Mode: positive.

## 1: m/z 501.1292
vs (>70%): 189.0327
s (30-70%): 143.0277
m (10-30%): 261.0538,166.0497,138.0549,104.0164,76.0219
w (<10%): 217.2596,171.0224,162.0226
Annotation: Best ion formula, uncertain: C19H25N4O10S+. Estimated probability 0.64. Retention 79 s.
Peaks: 76.0219: C2H6NS+; 104.0164: C3H6NOS+; 138.0549: C7H8NO2+; 143.0277: C5H7N2OS+; 162.0226: C5H8NO3S+; 166.0497: C8H8NO3+

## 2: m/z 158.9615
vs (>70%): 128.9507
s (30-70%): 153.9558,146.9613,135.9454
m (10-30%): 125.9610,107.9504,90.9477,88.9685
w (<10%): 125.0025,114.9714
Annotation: Reads as inorganic or metal-containing ion. Estimated probability 0.80. Retention 50 s.

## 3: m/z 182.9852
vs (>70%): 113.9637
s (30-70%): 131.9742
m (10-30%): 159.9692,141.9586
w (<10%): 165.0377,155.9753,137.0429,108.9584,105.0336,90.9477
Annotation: Reads as inorganic or metal-containing ion. Estimated probability 0.80. Retention 50 s.

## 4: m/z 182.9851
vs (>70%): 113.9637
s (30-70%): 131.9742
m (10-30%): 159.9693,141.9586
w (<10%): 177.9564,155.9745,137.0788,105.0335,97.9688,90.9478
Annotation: Reads as inorganic or metal-containing ion. Estimated probability 0.80. Retention 38 s.

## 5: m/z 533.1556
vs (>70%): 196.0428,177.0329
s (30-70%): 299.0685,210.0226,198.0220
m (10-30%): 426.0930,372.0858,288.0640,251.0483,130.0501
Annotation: Ion C20H29N4O11S+, likely [M+H]+ of C20H28N4O11S; structure open. Estimated probability 0.81. Retention 59 s.
Peaks: 130.0501: C5H8NO3+; 196.0428: C9H10NO2S+; 198.0220: C8H8NO3S+; 210.0226: C9H8NO3S+; 288.0640: C10H14N3O5S+; 299.0685: C12H15N2O5S+; 372.0858: C14H18N3O7S+

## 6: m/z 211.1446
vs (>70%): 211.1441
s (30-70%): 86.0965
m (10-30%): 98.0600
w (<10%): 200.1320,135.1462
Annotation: Ion C11H19N2O2+, likely [M+H]+ of C11H18N2O2; structure open. Estimated probability 0.86. Retention 19 s.
Peaks: 86.0965: C5H12N+; 98.0600: C5H8NO+; 211.1441: C11H19N2O2+ (precursor)

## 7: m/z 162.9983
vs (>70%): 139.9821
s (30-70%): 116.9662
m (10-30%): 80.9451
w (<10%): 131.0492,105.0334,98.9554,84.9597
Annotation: Reads as inorganic or metal-containing ion. Estimated probability 0.80. Retention 81 s.

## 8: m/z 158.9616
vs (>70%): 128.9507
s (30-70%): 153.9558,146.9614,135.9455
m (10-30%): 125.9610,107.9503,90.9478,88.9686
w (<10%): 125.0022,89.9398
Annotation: Reads as inorganic or metal-containing ion. Estimated probability 0.80. Retention 78 s.

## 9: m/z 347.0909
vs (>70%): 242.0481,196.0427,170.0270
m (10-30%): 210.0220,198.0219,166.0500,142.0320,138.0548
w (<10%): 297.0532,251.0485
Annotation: Ion C13H19N2O7S+, likely [M+H]+ of C13H18N2O7S; structure open. Estimated probability 0.86. Retention 37 s.
Peaks: 138.0548: C7H8NO2+; 142.0320: C6H8NOS+; 166.0500: C8H8NO3+; 170.0270: C7H8NO2S+; 196.0427: C9H10NO2S+; 198.0219: C8H8NO3S+; 210.0220: C9H8NO3S+; 242.0481: C10H12NO4S+; 251.0485: C11H11N2O3S+ (loss of C2H8O4); 297.0532: C12H13N2O5S+ (loss of CH6O2)

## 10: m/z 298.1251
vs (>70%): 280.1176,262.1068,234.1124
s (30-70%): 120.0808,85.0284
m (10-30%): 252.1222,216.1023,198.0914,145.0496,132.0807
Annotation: Low-mass fragments fit 132.0807 C9H10N+, 120.0808 C8H10N+, 85.0284 C4H5O2+. No confident formula. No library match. Retention 38 s.

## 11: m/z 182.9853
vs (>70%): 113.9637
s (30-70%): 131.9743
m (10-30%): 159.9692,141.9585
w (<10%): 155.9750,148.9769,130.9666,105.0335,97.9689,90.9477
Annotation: Reads as inorganic or metal-containing ion. Estimated probability 0.80. Retention 69 s.

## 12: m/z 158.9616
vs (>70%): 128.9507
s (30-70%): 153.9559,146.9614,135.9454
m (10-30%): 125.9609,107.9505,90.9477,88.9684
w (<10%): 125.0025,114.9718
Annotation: Reads as inorganic or metal-containing ion. Estimated probability 0.80. Retention 60 s.

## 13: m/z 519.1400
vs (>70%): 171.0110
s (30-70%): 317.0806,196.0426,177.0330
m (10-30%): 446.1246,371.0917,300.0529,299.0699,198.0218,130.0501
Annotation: Ion C19H27N4O11S+, likely [M+H]+ of C19H26N4O11S; structure open. Estimated probability 0.81. Retention 32 s.
Peaks: 130.0501: C5H8NO3+; 171.0110: C7H7O3S+; 196.0426: C9H10NO2S+; 198.0218: C8H8NO3S+; 299.0699: C12H15N2O5S+; 300.0529: C12H14NO6S+; 317.0806: C12H17N2O6S+; 371.0917: C15H19N2O7S+

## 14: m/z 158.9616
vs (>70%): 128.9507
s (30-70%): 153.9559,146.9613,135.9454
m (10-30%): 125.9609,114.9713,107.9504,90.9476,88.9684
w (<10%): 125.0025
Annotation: Reads as inorganic or metal-containing ion. Estimated probability 0.80. Retention 73 s.

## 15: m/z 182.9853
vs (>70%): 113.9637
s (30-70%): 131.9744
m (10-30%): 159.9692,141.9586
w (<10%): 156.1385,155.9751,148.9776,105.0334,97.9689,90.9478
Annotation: Reads as inorganic or metal-containing ion. Estimated probability 0.80. Retention 79 s.

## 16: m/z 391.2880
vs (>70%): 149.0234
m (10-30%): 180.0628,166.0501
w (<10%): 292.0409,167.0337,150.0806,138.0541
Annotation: Formula candidates: C21H43O4S+ (score 0.13, explains 46%). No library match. Retention 40 s.

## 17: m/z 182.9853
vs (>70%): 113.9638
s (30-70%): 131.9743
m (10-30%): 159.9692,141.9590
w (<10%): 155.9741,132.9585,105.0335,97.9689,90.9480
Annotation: Reads as inorganic or metal-containing ion. Estimated probability 0.80. Retention 61 s.

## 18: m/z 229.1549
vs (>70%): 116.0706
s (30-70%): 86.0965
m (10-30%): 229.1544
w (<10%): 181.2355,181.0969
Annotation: Tentatively H-Ile-Pro-OH, CCC(C)C(N)C(=O)N1CCCC1C(=O)O or a related isomer (C11H20N2O3, [M+H]+). Estimated probability 0.64. Retention 49 s.
Structure candidates for C11H20N2O3 [M+H]+, most likely first: H-Ile-Pro-OH, CCC(C)C(N)C(=O)N1CCCC1C(=O)O, p=37%; Leucylproline, CC(C)CC(N)C(=O)N1CCCC1C(=O)O, p=11%; something else, p=52%
Peaks: 86.0965: C5H12N+; 116.0706: C5H10NO2+; 229.1544: C11H21N2O3+ (precursor)

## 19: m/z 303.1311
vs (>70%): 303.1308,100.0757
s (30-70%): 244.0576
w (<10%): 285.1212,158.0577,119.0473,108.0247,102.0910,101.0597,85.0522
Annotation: Best ion formula, uncertain: C14H20N2NaO4+. A better scan would help confirm this. Estimated probability 0.69. Retention 44 s.
Peaks: 100.0757: C5H10NO+; 244.0576: C11H11NNaO4+ (loss of C3H9N); 285.1212: C14H18N2NaO3+ (loss of H2O); 303.1308: C14H20N2NaO4+ (precursor)

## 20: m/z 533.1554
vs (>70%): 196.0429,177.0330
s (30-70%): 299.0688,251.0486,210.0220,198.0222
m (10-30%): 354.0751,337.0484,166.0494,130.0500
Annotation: Ion C20H29N4O11S+, likely [M+H]+ of C20H28N4O11S; structure open. Estimated probability 0.81. Retention 76 s.
Peaks: 130.0500: C5H8NO3+; 166.0494: C8H8NO3+; 196.0429: C9H10NO2S+; 198.0222: C8H8NO3S+; 210.0220: C9H8NO3S+; 299.0688: C12H15N2O5S+; 337.0484: C14H13N2O6S+; 354.0751: C14H16N3O6S+

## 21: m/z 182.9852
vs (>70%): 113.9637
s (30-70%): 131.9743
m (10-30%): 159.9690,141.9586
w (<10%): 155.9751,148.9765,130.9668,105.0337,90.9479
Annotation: Reads as inorganic or metal-containing ion. Estimated probability 0.80. Retention 74 s.

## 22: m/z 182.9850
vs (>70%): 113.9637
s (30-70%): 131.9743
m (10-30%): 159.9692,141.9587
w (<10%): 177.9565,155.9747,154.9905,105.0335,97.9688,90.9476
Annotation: Reads as inorganic or metal-containing ion. Estimated probability 0.80. Retention 45 s.

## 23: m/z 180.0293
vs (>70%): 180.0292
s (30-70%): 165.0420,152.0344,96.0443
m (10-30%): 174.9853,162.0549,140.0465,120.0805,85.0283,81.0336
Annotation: Composition C8H6NO4+; not identified further. A better scan would help confirm this. Retention 48 s.

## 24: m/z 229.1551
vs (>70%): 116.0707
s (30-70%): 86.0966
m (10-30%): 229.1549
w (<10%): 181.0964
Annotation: Tentatively H-Ile-Pro-OH, CCC(C)C(N)C(=O)N1CCCC1C(=O)O or a related isomer (C11H20N2O3, [M+H]+). Class: Carboxylic acids and derivatives. Estimated probability 0.53. Retention 59 s.
Structure candidates for C11H20N2O3 [M+H]+, most likely first: H-Ile-Pro-OH, CCC(C)C(N)C(=O)N1CCCC1C(=O)O, p=43%; Leucylproline, CC(C)CC(N)C(=O)N1CCCC1C(=O)O, p=20%; something else, p=37%
Peaks: 86.0966: C5H12N+; 116.0707: C5H10NO2+; 181.0964: C9H13N2O2+ (loss of C2H8O); 229.1549: C11H21N2O3+ (precursor)

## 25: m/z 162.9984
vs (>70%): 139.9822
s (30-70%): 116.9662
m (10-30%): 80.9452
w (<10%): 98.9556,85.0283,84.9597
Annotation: Reads as inorganic or metal-containing ion. Estimated probability 0.80. Retention 61 s.

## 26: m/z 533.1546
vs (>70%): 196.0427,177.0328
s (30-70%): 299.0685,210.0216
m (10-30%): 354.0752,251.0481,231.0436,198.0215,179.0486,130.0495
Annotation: Ion C20H29N4O11S+, likely [M+H]+ of C20H28N4O11S; structure open. Estimated probability 0.81. Retention 65 s.
Peaks: 130.0495: C5H8NO3+; 196.0427: C9H10NO2S+; 198.0215: C8H8NO3S+; 210.0216: C9H8NO3S+; 299.0685: C12H15N2O5S+; 354.0752: C14H16N3O6S+

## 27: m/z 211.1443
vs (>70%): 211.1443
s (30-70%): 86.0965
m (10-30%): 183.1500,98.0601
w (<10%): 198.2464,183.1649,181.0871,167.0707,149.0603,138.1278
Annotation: Tentatively Cyclo(proline-leucine), CC(C)CC1NC(=O)C2CCCN2C1=O or a related isomer (C11H18N2O2, [M+H]+). Estimated probability 0.54. Retention 53 s.
Structure candidates for C11H18N2O2 [M+H]+, most likely first: Cyclo(proline-leucine), CC(C)CC1NC(=O)C2CCCN2C1=O, p=54%; something else, p=46%
Peaks: 86.0965: C5H12N+; 98.0601: C5H8NO+; 138.1278: C9H16N+ (loss of C2H3NO2); 183.1500: C10H19N2O+ (loss of CO); 211.1443: C11H19N2O2+ (precursor)

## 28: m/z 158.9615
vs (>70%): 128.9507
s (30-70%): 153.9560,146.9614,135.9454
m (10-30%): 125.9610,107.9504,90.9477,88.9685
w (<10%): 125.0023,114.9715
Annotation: Reads as inorganic or metal-containing ion. Estimated probability 0.80. Retention 55 s.

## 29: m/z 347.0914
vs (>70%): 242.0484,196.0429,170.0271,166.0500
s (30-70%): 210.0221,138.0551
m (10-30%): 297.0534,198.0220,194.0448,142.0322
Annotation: Ion C13H19N2O7S+, likely [M+H]+ of C13H18N2O7S; structure open. Estimated probability 0.86. Retention 59 s.
Peaks: 138.0551: C7H8NO2+; 142.0322: C6H8NOS+; 166.0500: C8H8NO3+; 170.0271: C7H8NO2S+; 194.0448: C9H8NO4+; 196.0429: C9H10NO2S+; 198.0220: C8H8NO3S+; 210.0221: C9H8NO3S+; 242.0484: C10H12NO4S+; 297.0534: C12H13N2O5S+ (loss of CH6O2)

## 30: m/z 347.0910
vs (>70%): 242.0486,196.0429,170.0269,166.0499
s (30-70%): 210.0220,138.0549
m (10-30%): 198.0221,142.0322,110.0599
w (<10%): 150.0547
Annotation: Ion C13H19N2O7S+, likely [M+H]+ of C13H18N2O7S; structure open. Estimated probability 0.86. Retention 54 s.
Peaks: 110.0599: C6H8NO+; 138.0549: C7H8NO2+; 142.0322: C6H8NOS+; 150.0547: C8H8NO2+; 166.0499: C8H8NO3+; 170.0269: C7H8NO2S+; 196.0429: C9H10NO2S+; 198.0221: C8H8NO3S+; 210.0220: C9H8NO3S+; 242.0486: C10H12NO4S+

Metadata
Species: Zea mays, Bacillus subtilis
Acquired on: Q-Exactive
Preparation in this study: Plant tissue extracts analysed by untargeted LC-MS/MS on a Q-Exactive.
Time: time point T4
Material: root
Data set: Corn Time Laps II
Accession: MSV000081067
